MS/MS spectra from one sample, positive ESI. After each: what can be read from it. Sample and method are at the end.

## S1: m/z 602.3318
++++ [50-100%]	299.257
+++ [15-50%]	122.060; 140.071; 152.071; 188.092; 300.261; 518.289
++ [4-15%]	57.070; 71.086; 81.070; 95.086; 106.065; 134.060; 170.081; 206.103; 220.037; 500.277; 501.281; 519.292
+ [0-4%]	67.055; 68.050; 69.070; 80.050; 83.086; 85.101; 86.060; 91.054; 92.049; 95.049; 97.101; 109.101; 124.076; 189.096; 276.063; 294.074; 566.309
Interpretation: Small ions: 106.065 C7H8N+, 95.086 C7H11+, 81.070 C6H9+, 71.086 C5H11+, 57.070 C4H9+. Ranked ion formulas (unconfirmed): C33H48NO9+ (93% of fragment height). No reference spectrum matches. It comes off at 4.9 min.

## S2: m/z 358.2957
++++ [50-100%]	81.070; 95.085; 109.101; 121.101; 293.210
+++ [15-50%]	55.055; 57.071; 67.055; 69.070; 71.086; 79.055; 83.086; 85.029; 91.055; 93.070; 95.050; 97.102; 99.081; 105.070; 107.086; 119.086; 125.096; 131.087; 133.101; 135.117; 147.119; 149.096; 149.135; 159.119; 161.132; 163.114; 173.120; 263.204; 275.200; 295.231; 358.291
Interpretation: Tentative composition C20H40NO4+. It comes off at 4.9 min.
Peak formulas, by exact mass: m/z 161.132 C12H17+; m/z 149.096 C10H13O+; m/z 135.117 C10H15+; m/z 133.101 C10H13+; m/z 125.096 C8H13O+; m/z 121.101 C9H13+; m/z 119.086 C9H11+; m/z 109.101 C8H13+; m/z 107.086 C8H11+; m/z 105.070 C8H9+; m/z 99.081 C6H11O+; m/z 97.102 C7H13+; m/z 95.085 C7H11+; m/z 95.050 C6H7O+; m/z 93.070 C7H9+; m/z 91.055 C7H7+; m/z 85.029 C4H5O2+; m/z 83.086 C6H11+; m/z 81.070 C6H9+; m/z 79.055 C6H7+; m/z 71.086 C5H11+; m/z 69.070 C5H9+; m/z 67.055 C5H7+; m/z 57.071 C4H9+; m/z 55.055 C4H7+

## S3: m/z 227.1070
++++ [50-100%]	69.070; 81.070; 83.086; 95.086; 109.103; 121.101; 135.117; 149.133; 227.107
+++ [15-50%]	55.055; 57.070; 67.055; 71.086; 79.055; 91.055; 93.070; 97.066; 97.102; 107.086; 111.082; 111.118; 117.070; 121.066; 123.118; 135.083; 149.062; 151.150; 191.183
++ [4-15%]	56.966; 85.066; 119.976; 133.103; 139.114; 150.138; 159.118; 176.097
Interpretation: Tentative composition C15H15O2+. It comes off at 4.9 min.
Peak formulas, by exact mass: m/z 227.107 precursor; m/z 121.066 C8H9O+; m/z 117.070 C9H9+; m/z 111.082 C7H11O+; m/z 107.086 C8H11+; m/z 97.066 C6H9O+; m/z 95.086 C7H11+; m/z 93.070 C7H9+; m/z 91.055 C7H7+; m/z 85.066 C5H9O+; m/z 81.070 C6H9+; m/z 79.055 C6H7+; m/z 69.070 C5H9+; m/z 67.055 C5H7+; m/z 57.070 C4H9+; m/z 55.055 C4H7+

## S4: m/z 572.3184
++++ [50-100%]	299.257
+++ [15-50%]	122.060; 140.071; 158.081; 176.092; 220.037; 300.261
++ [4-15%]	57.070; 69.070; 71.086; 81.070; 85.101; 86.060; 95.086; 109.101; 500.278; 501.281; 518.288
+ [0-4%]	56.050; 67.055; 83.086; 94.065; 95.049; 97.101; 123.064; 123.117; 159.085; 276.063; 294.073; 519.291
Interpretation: Small ions: 86.060 C4H8NO+, 81.070 C6H9+, 71.086 C5H11+, 57.070 C4H9+. Ranked ion formulas (unconfirmed): C25H51NO11P+ (97% of fragment height). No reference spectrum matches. It comes off at 5.0 min.

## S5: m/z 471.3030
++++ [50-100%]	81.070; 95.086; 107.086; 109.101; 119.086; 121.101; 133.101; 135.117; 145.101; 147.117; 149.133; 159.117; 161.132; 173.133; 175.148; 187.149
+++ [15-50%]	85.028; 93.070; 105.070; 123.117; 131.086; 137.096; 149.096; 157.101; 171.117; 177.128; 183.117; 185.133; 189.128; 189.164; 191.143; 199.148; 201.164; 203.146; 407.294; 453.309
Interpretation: Small ions: 159.117 C12H15+, 149.133 C11H17+, 147.117 C11H15+, 145.101 C11H13+, 135.117 C10H15+, 133.101 C10H13+, 131.086 C10H11+, 123.117 C9H15+, 121.101 C9H13+, 119.086 C9H11+, 109.101 C8H13+, 107.086 C8H11+, 93.070 C7H9+, 85.028 C4H5O2+, 81.070 C6H9+. No formula scored well. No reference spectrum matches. It comes off at 5.0 min.

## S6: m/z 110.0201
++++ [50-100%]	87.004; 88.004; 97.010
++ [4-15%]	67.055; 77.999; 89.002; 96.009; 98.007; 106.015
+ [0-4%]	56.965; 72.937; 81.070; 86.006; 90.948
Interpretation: Reads as magnesium adduct ion (MgC2H4N3O+). This scan alone may not settle the call. It comes off at 5.0 min.

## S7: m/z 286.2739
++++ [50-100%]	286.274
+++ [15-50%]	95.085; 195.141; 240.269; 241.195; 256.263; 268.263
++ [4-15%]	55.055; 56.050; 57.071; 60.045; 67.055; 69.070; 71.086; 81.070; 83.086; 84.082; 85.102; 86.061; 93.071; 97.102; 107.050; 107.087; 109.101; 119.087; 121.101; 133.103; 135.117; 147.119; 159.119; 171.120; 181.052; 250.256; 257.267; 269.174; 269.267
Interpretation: Ion C17H36NO2+, likely [M+H]+ of C17H35NO2; structure open. It comes off at 5.0 min.
Peak formulas, by exact mass: m/z 286.274 precursor; m/z 268.263 C17H34NO+ (H2O lost); m/z 256.263 C16H34NO+ (CH2O lost); m/z 240.269 C16H34N+ (CH2O2 lost); m/z 135.117 C10H15+; m/z 133.103 C10H13+; m/z 121.101 C9H13+; m/z 119.087 C9H11+; m/z 109.101 C8H13+; m/z 107.087 C8H11+; m/z 97.102 C7H13+; m/z 95.085 C7H11+; m/z 93.071 C7H9+; m/z 86.061 C4H8NO+; m/z 85.102 C6H13+; m/z 84.082 C5H10N+; m/z 83.086 C6H11+; m/z 81.070 C6H9+; m/z 71.086 C5H11+; m/z 69.070 C5H9+; m/z 67.055 C5H7+; m/z 60.045 C2H6NO+; m/z 57.071 C4H9+; m/z 56.050 C3H6N+; m/z 55.055 C4H7+

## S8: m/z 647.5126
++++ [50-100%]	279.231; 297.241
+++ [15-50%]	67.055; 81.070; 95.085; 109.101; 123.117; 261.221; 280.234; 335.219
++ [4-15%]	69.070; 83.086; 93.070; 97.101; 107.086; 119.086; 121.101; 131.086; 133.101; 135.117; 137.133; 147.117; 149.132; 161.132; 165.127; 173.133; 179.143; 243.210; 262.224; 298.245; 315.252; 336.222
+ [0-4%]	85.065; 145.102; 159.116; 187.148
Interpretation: Small ions: 137.133 C10H17+, 135.117 C10H15+, 123.117 C9H15+, 121.101 C9H13+, 119.086 C9H11+, 109.101 C8H13+, 107.086 C8H11+, 97.101 C7H13+, 83.086 C6H11+, 81.070 C6H9+, 69.070 C5H9+, 67.055 C5H7+. Ranked ion formulas (unconfirmed): C35H72N2O6P+ (95% of fragment height). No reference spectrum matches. It comes off at 5.0 min.

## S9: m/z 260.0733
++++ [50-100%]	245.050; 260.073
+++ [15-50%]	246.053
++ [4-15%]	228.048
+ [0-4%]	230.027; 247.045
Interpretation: Tentative composition C14H14NO2S+. It comes off at 5.0 min.
Peak formulas, by exact mass: m/z 260.073 precursor; m/z 228.048 C13H10NOS+ (CH4O lost)

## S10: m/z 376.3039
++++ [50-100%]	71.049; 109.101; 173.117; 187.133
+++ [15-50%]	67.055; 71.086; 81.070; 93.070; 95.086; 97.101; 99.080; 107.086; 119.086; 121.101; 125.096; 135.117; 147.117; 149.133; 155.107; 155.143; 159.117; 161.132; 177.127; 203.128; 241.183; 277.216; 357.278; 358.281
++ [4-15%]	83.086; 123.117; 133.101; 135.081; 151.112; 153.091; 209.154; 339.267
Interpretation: Ion C20H42NO5+, likely [M+NH4]+ of C20H38O5; structure open. Class: Fatty Acyls. It comes off at 5.0 min.
Peak formulas, by exact mass: m/z 277.216 C18H29O2+ (C2H13NO3 lost); m/z 203.128 C10H19O4+; m/z 187.133 C10H19O3+; m/z 177.127 C12H17O+; m/z 173.117 C9H17O3+; m/z 161.132 C12H17+; m/z 159.117 C12H15+; m/z 155.143 C10H19O+; m/z 155.107 C9H15O2+; m/z 153.091 C9H13O2+; m/z 151.112 C10H15O+; m/z 149.133 C11H17+; m/z 147.117 C11H15+; m/z 135.117 C10H15+; m/z 135.081 C9H11O+; m/z 133.101 C10H13+; m/z 125.096 C8H13O+; m/z 123.117 C9H15+; m/z 121.101 C9H13+; m/z 119.086 C9H11+; m/z 109.101 C8H13+; m/z 107.086 C8H11+; m/z 99.080 C6H11O+; m/z 97.101 C7H13+; m/z 95.086 C7H11+; m/z 93.070 C7H9+; m/z 83.086 C6H11+; m/z 81.070 C6H9+; m/z 71.086 C5H11+; m/z 71.049 C4H7O+; m/z 67.055 C5H7+

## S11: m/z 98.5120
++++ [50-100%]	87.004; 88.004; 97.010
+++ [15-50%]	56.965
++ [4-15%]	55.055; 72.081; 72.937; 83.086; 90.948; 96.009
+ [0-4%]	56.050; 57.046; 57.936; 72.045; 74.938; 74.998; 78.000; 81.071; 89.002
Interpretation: No formula scored well. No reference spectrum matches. It comes off at 5.0 min.

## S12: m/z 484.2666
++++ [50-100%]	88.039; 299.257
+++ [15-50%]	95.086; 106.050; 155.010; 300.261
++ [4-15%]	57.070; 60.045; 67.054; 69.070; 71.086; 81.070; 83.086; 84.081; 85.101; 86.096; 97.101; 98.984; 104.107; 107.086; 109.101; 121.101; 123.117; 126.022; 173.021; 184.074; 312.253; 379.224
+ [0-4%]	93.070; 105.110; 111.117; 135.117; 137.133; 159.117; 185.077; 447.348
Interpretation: A weak lead: LPS 15:0, C21H42NO9P, [M+H]+. It comes off at 5.1 min.
Peak formulas, by exact mass: m/z 379.224 C18H36O6P+; m/z 312.253 C18H34NO3+; m/z 299.257 C18H35O3+; m/z 184.074 C5H15NO4P+; m/z 173.021 C3H10O6P+; m/z 155.010 C3H8O5P+; m/z 123.117 C9H15+; m/z 121.101 C9H13+; m/z 109.101 C8H13+; m/z 107.086 C8H11+; m/z 106.050 C3H8NO3+; m/z 104.107 C5H14NO+; m/z 98.984 H4O4P+; m/z 97.101 C7H13+; m/z 95.086 C7H11+; m/z 88.039 C3H6NO2+; m/z 86.096 C5H12N+; m/z 85.101 C6H13+; m/z 84.081 C5H10N+; m/z 83.086 C6H11+; m/z 81.070 C6H9+; m/z 71.086 C5H11+; m/z 69.070 C5H9+; m/z 67.054 C5H7+; m/z 60.045 C2H6NO+; m/z 57.070 C4H9+

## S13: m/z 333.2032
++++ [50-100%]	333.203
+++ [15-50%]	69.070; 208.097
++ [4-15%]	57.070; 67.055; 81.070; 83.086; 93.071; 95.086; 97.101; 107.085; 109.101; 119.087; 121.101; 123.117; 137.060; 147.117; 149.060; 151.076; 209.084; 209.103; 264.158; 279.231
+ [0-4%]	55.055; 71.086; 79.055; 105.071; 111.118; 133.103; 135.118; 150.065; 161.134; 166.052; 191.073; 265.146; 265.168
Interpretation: Tentative composition C18H30NaO4+. It comes off at 5.1 min.
Peak formulas, by exact mass: m/z 333.203 precursor; m/z 151.076 C9H11O2+; m/z 149.060 C9H9O2+; m/z 147.117 C11H15+; m/z 137.060 C8H9O2+; m/z 135.118 C10H15+; m/z 123.117 C9H15+; m/z 121.101 C9H13+; m/z 111.118 C8H15+; m/z 109.101 C8H13+; m/z 107.085 C8H11+; m/z 105.071 C8H9+; m/z 97.101 C7H13+; m/z 95.086 C7H11+; m/z 93.071 C7H9+; m/z 83.086 C6H11+; m/z 81.070 C6H9+; m/z 79.055 C6H7+; m/z 71.086 C5H11+; m/z 69.070 C5H9+; m/z 67.055 C5H7+; m/z 57.070 C4H9+; m/z 55.055 C4H7+

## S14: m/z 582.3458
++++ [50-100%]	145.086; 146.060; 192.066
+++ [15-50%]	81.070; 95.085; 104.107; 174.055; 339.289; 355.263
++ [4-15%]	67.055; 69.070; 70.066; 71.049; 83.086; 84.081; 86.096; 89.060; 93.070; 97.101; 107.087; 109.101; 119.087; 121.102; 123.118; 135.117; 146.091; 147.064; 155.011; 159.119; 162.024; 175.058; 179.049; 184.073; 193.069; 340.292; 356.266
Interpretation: Ion C34H48NO7+, likely [M+H]+ of C34H47NO7; structure open. Class: Steroids and steroid derivatives. This scan alone may not settle the call. It comes off at 5.1 min.
Ranked candidates for C34H47NO7 [M+H]+: CC(CCC(=O)O)C1CCC2C3C(O)CC4CC(OC(=O)CC5C(=O)Nc6ccccc65)CCC4(C)C3CC(O)C12C (in silico), p=0.15; not listed, p=0.85
Peak formulas, by exact mass: m/z 355.263 C24H35O2+; m/z 339.289 C21H39O3+; m/z 192.066 C10H10NO3+; m/z 179.049 C13H7O+; m/z 174.055 C10H8NO2+; m/z 146.060 C9H8NO+; m/z 145.086 C7H13O3+; m/z 135.117 C10H15+; m/z 123.118 C9H15+; m/z 121.102 C9H13+; m/z 119.087 C9H11+; m/z 109.101 C8H13+; m/z 107.087 C8H11+; m/z 104.107 C5H14NO+; m/z 97.101 C7H13+; m/z 95.085 C7H11+; m/z 93.070 C7H9+; m/z 86.096 C5H12N+; m/z 84.081 C5H10N+; m/z 83.086 C6H11+; m/z 81.070 C6H9+; m/z 71.049 C4H7O+; m/z 70.066 C4H8N+; m/z 69.070 C5H9+; m/z 67.055 C5H7+

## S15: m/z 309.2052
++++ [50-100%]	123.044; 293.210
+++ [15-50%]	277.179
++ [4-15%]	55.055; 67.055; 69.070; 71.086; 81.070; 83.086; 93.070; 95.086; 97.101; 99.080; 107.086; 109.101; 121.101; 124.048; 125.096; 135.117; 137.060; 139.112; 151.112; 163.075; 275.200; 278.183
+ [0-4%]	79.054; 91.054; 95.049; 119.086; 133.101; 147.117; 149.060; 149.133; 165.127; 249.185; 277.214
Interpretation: Tentative composition C18H29O4+. It comes off at 5.1 min.

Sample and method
Sample origin: Mus musculus
Acquired on: Q-Exactive
Preparation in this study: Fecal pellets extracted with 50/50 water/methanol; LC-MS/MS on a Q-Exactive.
Sample metadata: dose: 8 weeks; latitude and longitude as deposited: 32.84 N, 117.26 W; extract: 50/50 water/methanol; genotype: LDLR knockout; setting: In chamber; treatment: intermittent hypoxia (IHH); material: feces; cage: 2; medium: high-fat diet; time: collection 1
Data set: Mouse Fecal Metabolites
MassIVE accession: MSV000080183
